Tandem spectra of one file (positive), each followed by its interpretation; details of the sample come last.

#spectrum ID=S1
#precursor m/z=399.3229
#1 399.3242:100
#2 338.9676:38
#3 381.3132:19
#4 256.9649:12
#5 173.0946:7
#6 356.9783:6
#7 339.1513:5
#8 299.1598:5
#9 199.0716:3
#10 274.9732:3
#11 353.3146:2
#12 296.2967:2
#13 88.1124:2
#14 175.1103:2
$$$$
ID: Losses from the precursor: H2O to 381.3132. Fragments with one fitting formula: 88.1124 C5H14N+. tR 1006 s.

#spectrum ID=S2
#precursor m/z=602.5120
#1 602.5173:100 <precursor>
#2 88.1129:88 <C5H14N+>
#3 483.3616:8
#4 537.2544:4
#5 441.3434:4
#6 369.3578:4
#7 564.1558:2
$$$$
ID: Tentative composition C38H68NO4+. (p = 0.66). tR 695 s.
Ranked candidates: CCCCCCCCCCCCCCCCCCCCCCCCCCCCCc1cc(=O)c2c(O)cc(O)cc2o1 as [M+NH4]+, p=11% | CCCCCNC(=O)CCCCCCCCCCCCCOC1CC2(C)C(O)CCC2C2CCC3CC(=O)CCC3(C)C12 as [M+H]+, p=4% | CCCCCNC(=O)CCCCCCCCCCCCCOC1(O)CCC2C3CCC4CC(=O)CCC4(C)C3CCC21C as [M+H]+, p=4% | other, p=81%

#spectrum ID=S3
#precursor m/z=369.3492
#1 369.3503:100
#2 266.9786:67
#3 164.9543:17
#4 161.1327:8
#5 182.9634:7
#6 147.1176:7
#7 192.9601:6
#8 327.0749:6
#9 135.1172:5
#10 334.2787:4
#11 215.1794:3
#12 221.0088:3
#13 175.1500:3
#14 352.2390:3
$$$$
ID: Tentative composition C27H45+. The call may need more than this one scan. tR 941 s.

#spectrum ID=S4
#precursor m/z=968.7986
#1 369.3516:100 <C27H45+>
#2 968.8055:55 <precursor>
#3 951.7788:43 <C64H103O5+>
#4 583.4335:19 <C37H59O5+>
#5 963.8311:3
$$$$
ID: Tentative composition C64H106NO5+. (p = 0.56). tR 669 s.

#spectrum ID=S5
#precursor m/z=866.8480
#1 593.5847:100 <C39H77O3+>
#2 579.5320:52
#3 565.5518:20
#4 849.8229:13 <C55H109O5+>
#5 551.5007:8
#6 849.8643:2
#7 537.5236:2
$$$$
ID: Tentative composition C55H112NO5+. tR 690 s.

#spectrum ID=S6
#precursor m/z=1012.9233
#1 1012.9233:100 <precursor>
#2 715.6554:22
#3 713.6423:17 <C47H85O4+>
#4 601.5167:17 <C39H69O4+>
#5 995.8919:8
#6 599.5024:3 <C39H67O4+>
#7 629.5473:3 <C41H73O4+>
#8 685.6094:2
#9 689.6382:1
#10 717.6724:1 <C47H89O4+>
#11 977.8868:1
#12 711.6262:1
#13 627.5343:1
#14 603.5316:1
$$$$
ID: Composition C65H122NO6+; not identified further. Class: Glycerolipids. (p = 1.00). tR 685 s.

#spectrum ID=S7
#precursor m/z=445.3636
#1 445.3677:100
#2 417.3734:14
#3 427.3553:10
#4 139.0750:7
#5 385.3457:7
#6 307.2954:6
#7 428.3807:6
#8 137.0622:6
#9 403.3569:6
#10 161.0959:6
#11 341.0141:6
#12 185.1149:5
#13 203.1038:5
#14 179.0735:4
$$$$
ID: Composition C29H49O3+; not identified further. A better scan would help confirm this. tR 687 s.

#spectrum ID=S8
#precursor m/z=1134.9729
#1 1134.9723:100 <precursor>
#2 1117.9452:88 <C71H130KO6+>
#3 1099.9381:26 <C71H128KO5+>
#4 429.3708:24 <C29H49O2+>
#5 369.3504:23 <C27H45+>
#6 687.5690:6 <C42H80KO4+>
#7 669.5577:4 <C42H78KO3+>
#8 749.6034:3
#9 319.2257:2
#10 301.2147:2
$$$$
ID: Tentative composition C71H133KNO6+. Another ion of the same compound would help confirm this. (p = 0.81). tR 737 s.

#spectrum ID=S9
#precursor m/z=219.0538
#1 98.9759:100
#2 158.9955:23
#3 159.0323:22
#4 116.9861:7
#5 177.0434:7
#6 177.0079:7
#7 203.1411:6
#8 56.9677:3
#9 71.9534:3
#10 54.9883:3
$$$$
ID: Likely metal adduct ion. (p = 0.60). tR 692 s.

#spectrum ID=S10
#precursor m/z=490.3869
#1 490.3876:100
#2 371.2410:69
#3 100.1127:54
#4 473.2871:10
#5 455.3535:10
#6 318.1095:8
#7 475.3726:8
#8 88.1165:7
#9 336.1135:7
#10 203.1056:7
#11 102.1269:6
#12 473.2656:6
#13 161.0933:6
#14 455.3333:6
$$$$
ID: Losses from the precursor: H2O + NH3 to 455.3535. Fragments with one fitting formula: 102.1269 C6H16N+, 100.1127 C6H14N+. tR 705 s.

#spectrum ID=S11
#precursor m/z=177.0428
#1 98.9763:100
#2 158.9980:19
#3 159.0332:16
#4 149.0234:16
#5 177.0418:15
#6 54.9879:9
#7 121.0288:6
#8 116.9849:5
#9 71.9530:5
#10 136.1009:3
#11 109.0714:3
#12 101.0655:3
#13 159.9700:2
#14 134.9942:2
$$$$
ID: Likely metal adduct ion. (p = 0.84). tR 1087 s.

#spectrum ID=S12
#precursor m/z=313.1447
#1 149.0231:100 <C8H5O3+>
#2 91.0552:88 <C7H7+>
#3 313.1419:52 <precursor>
#4 205.0855:30 <C12H13O3+>
#5 296.1920:12
#6 295.2233:9
#7 226.9852:6
#8 296.2239:4
#9 65.0422:3
#10 121.0267:3
#11 105.0308:3
#12 269.0314:3
#13 239.0683:2
$$$$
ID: Likely Benzyl butyl phthalate, CCCCOC(=O)c1ccccc1C(=O)OCc1ccccc1 or a close isomer (C19H20O4, [M+H]+). Class: Benzene and substituted derivatives. (p = 0.80). tR 711 s.
Ranked candidates for C19H20O4 [M+H]+: Benzyl butyl phthalate, CCCCOC(=O)c1ccccc1C(=O)OCc1ccccc1, p=44% | other, p=56%

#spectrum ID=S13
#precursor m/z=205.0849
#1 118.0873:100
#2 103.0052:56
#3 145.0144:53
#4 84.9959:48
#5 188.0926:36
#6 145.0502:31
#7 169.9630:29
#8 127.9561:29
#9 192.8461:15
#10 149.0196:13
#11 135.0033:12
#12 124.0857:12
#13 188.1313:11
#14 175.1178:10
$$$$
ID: Tentative composition C12H13O3+. The call may need more than this one scan. Some main peaks are unassigned, so the spectrum may be mixed. tR 1087 s.

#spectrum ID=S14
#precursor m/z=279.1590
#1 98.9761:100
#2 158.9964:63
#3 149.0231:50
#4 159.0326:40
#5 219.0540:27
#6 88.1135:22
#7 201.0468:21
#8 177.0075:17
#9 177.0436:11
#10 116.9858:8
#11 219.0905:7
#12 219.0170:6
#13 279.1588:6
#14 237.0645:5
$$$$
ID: Reads as calcium adduct ion (CaC10H27N2O4+). (p = 0.73). tR 700 s.

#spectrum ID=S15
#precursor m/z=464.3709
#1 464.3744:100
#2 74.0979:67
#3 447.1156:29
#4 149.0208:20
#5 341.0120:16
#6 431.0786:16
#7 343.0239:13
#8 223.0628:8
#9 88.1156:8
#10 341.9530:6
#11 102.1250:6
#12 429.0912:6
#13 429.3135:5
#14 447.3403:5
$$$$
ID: Tentative composition C28H50NO4+. A better scan would help confirm this. tR 689 s.

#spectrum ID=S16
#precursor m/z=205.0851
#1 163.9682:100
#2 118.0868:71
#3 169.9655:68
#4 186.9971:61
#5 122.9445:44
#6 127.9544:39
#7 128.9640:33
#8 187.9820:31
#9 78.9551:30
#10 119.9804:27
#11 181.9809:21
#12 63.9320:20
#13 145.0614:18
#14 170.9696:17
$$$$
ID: No annotation. tR 700 s.

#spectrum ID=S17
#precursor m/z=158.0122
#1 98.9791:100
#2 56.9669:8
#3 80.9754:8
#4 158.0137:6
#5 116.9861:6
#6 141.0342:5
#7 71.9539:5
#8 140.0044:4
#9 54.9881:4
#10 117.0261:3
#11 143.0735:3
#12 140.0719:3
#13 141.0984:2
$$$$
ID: Likely inorganic or metal-containing ion. (p = 0.80). tR 1098 s.

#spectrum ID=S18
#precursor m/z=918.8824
#1 918.8810:100 <precursor>
#2 621.6146:75
#3 619.6005:43 <C41H79O3+>
#4 645.6155:43 <C43H81O3+>
#5 617.5837:22 <C41H77O3+>
#6 901.8523:13
#7 603.5324:11
#8 575.4990:7
#9 647.6285:5
#10 591.5714:3 <C39H75O3+>
#11 593.5875:3
#12 613.8876:2
#13 577.5173:2
#14 901.9446:2
$$$$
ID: Composition C59H116NO5+; not identified further. Class: Glycerolipids. (p = 0.99). tR 693 s.

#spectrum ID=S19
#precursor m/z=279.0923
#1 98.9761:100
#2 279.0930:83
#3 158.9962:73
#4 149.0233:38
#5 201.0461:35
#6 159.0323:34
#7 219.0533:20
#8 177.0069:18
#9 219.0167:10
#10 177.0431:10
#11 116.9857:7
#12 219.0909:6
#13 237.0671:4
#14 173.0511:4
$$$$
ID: Composition C18H16OP+; not identified further. Some main peaks are unassigned, so the spectrum may be mixed. tR 1086 s.

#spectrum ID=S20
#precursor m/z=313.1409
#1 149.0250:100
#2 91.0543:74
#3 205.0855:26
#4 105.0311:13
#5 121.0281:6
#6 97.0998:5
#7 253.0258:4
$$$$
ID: Tentative composition C19H21O4+. A better scan would help confirm this. tR 674 s.

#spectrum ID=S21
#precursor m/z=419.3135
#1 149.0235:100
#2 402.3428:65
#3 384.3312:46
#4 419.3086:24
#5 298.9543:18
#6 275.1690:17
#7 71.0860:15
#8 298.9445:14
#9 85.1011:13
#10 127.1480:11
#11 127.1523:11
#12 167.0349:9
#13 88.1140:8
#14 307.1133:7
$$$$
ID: Likely formula C26H42O4 ([M+H]+, ion C26H43O4+). tR 682 s.

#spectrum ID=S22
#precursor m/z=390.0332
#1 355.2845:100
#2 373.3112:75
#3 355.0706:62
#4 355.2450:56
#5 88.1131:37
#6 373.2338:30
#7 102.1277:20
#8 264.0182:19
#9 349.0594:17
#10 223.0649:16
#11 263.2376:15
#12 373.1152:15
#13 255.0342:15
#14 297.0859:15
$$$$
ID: Fragments with one fitting formula: 102.1277 C6H16N+, 88.1131 C5H14N+. tR 918 s.

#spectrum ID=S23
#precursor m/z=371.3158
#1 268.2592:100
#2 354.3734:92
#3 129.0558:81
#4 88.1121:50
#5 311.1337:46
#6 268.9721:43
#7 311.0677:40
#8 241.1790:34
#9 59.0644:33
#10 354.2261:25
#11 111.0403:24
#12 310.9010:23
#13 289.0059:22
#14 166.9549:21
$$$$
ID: Tentative composition C22H43O4+. A better scan would help confirm this. tR 702 s.

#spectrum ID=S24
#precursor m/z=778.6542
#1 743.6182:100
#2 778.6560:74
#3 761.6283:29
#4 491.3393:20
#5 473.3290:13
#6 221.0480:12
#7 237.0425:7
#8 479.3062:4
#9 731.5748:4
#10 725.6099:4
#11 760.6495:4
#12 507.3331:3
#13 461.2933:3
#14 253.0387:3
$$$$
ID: Losses from the precursor: NH3 to 761.6283, H2O + NH3 to 743.6182. tR 964 s.

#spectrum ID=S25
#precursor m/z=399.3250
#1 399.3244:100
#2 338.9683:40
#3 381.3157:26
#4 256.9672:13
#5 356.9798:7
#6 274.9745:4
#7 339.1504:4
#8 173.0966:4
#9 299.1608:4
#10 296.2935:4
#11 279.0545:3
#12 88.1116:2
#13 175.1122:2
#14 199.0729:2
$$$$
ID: Losses from the precursor: H2O to 381.3157. Fragments with one fitting formula: 88.1116 C5H14N+. tR 730 s.

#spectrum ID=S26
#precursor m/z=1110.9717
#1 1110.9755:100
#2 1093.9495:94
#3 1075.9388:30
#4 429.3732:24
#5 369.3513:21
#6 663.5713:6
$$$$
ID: Losses from the precursor: NH3 to 1093.9495, H2O + NH3 to 1075.9388. tR 743 s.

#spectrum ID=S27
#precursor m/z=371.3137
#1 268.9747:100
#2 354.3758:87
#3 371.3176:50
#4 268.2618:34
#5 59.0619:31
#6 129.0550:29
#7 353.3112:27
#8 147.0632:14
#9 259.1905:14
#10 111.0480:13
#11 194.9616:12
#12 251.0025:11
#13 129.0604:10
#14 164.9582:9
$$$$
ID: Composition C22H43O4+; not identified further. A better scan would help confirm this. tR 1088 s.

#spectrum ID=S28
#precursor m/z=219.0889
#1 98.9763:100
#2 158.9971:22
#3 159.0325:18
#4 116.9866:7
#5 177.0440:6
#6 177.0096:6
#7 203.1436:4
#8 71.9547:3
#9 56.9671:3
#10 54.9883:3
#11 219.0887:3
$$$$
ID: Likely metal adduct ion. (p = 0.71). tR 1085 s.

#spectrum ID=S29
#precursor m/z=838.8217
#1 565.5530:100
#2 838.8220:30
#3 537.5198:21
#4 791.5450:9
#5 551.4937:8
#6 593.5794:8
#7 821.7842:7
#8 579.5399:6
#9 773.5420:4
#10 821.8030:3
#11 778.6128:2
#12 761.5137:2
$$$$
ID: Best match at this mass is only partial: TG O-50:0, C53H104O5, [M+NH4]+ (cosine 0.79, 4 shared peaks). tR 674 s.

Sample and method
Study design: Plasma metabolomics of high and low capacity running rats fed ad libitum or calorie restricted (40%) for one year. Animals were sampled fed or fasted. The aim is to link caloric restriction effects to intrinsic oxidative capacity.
This injection: method: reversed phase LC-QTOF; run type: pooled QC
Title: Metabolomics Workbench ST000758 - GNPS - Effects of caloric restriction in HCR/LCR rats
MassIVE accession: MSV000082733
